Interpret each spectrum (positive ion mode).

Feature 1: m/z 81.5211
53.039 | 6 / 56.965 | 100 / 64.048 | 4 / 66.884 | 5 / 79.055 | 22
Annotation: No formula scored well. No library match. Elutes at 0.2 min.

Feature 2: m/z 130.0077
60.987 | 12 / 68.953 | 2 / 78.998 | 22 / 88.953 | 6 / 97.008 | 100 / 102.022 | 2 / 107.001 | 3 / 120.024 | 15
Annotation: Probably not a sample metabolite as such: aluminium adduct ion, AlC3H5NO3+. Confidence 0.52. Elutes at 0.2 min.

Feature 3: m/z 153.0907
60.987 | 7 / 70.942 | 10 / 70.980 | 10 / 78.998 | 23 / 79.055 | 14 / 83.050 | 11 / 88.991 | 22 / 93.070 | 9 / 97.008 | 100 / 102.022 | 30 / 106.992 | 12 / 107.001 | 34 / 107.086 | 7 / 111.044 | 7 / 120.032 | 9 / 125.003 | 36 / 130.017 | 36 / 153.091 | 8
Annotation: Tentative composition C9H13O2+. The call may need more than this one scan. Much of the strong signal is not assigned to this ion. Elutes at 0.4 min.

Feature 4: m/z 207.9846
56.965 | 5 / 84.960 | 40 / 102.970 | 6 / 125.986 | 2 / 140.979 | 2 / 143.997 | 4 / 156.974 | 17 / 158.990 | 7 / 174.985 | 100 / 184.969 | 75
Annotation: Likely inorganic or metal-containing ion. Confidence 0.80. Elutes at 0.4 min.

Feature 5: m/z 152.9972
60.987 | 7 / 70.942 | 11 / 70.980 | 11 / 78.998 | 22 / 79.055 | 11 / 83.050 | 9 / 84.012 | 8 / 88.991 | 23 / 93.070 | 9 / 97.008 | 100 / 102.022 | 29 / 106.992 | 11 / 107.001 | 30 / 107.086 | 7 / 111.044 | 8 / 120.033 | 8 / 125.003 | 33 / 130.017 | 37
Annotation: Probably not a sample metabolite as such: aluminium adduct ion, AlC3H5NO3Na+. Confidence 0.57. Elutes at 1.6 min.

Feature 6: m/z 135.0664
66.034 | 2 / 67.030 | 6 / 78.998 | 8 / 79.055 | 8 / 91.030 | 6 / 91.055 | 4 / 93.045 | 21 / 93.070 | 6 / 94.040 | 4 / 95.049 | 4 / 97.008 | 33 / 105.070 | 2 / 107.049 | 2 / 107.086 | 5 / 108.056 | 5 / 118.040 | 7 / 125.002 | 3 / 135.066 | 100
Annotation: Likely formula C6H6N4 ([M+H]+, ion C6H7N4+). Elutes at 1.8 min.

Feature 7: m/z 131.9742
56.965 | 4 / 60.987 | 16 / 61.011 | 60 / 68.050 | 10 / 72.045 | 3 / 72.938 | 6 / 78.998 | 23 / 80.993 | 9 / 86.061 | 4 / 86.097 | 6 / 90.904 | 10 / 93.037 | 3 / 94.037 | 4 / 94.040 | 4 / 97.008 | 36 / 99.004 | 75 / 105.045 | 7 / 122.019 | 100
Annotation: No formula scored well. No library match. Elutes at 1.9 min.

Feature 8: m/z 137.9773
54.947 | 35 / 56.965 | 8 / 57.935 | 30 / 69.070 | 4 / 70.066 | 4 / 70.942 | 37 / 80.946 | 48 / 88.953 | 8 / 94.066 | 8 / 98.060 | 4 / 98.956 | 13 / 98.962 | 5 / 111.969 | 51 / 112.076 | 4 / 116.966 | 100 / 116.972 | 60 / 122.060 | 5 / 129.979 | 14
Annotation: Likely inorganic or metal-containing ion. Confidence 0.80. Elutes at 2.0 min.

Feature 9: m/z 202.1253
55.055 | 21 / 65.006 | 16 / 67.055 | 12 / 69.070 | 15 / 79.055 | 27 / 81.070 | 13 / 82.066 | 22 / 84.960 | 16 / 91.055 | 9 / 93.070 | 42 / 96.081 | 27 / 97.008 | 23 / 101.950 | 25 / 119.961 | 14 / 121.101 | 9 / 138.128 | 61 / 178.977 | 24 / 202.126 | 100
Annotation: [M+H]+ of C10H19NOS; probably 9-methanesulfinylnonanenitrile, C[S+]([O-])CCCCCCCCC#N or a near isomer. Confidence 0.78. Elutes at 2.2 min.
Candidates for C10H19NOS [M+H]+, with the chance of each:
  9-methanesulfinylnonanenitrile, C[S+]([O-])CCCCCCCCC#N: 0.35
  not listed: 0.65
Peaks:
  m/z 55.055 C4H7+
  m/z 65.006 CH5OS+
  m/z 67.055 C5H7+
  m/z 69.070 C5H9+
  m/z 79.055 C6H7+
  m/z 81.070 C6H9+
  m/z 82.066 C5H8N+
  m/z 91.055 C7H7+
  m/z 93.070 C7H9+
  m/z 96.081 C6H10N+
  m/z 121.101 C9H13+ (CH7NOS lost)
  m/z 138.128 C9H16N+ (CH4OS lost)
  m/z 202.126 precursor

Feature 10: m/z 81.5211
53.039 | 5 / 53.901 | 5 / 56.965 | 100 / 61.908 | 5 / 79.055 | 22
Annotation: No formula scored well. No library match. Elutes at 2.3 min.

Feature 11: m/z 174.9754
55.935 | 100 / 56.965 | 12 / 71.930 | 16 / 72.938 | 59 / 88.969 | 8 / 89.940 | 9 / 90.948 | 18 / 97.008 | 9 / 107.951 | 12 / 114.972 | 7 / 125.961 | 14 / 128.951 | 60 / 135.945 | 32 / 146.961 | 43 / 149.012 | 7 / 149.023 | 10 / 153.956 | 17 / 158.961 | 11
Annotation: Likely inorganic or metal-containing ion. Confidence 0.80. Elutes at 2.4 min.

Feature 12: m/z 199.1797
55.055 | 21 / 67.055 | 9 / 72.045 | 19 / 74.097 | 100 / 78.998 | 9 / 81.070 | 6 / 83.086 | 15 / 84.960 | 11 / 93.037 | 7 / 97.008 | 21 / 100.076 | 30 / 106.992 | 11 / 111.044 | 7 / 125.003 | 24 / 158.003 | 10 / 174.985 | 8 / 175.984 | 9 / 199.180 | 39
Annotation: Likely formula C11H22N2O ([M+H]+, ion C11H23N2O+). Confidence 0.81. Elutes at 2.5 min.
Candidates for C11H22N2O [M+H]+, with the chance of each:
  3-cyclohexyl-1,1-diethylurea, CCN(CC)C(=O)NC1CCCCC1: 0.14
  not listed: 0.86
Peaks:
  m/z 55.055 C4H7+
  m/z 67.055 C5H7+
  m/z 72.045 C3H6NO+
  m/z 74.097 C4H12N+
  m/z 81.070 C6H9+
  m/z 83.086 C6H11+
  m/z 100.076 C5H10NO+ (C6H13N lost)
  m/z 199.180 precursor

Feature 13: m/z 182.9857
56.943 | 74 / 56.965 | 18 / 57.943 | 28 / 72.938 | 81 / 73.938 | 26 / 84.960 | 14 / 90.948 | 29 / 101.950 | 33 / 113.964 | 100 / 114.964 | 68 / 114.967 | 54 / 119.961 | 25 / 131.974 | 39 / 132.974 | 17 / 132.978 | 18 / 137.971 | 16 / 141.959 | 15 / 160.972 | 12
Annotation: Likely inorganic or metal-containing ion. Confidence 0.80. Elutes at 2.6 min.

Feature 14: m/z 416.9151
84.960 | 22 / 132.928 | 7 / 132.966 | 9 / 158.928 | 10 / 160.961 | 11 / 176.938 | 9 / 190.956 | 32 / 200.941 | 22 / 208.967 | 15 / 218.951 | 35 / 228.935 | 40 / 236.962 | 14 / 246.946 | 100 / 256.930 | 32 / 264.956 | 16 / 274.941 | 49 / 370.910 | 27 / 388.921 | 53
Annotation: Likely inorganic or metal-containing ion. Confidence 0.80. Elutes at 2.7 min.

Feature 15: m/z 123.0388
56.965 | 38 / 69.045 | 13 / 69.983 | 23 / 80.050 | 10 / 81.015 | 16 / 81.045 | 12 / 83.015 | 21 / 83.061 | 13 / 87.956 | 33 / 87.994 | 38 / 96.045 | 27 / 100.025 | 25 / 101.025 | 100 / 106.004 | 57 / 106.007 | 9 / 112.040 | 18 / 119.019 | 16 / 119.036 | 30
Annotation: No formula scored well. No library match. Elutes at 2.7 min.

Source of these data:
Species: Arabidopsis thaliana
Mass spectrometer: Q Exactive
Sample metadata: extract: methanol-water (1:1); genotype: sulfotransferase 2a mutant; material: leaves; method: C18 reverse phase, positive ESI, Q Exactive; time: 1 h after wounding; setting: ambient light; treatment: wounding
Dataset: Athaliana WT mutant 0-6h positive mode
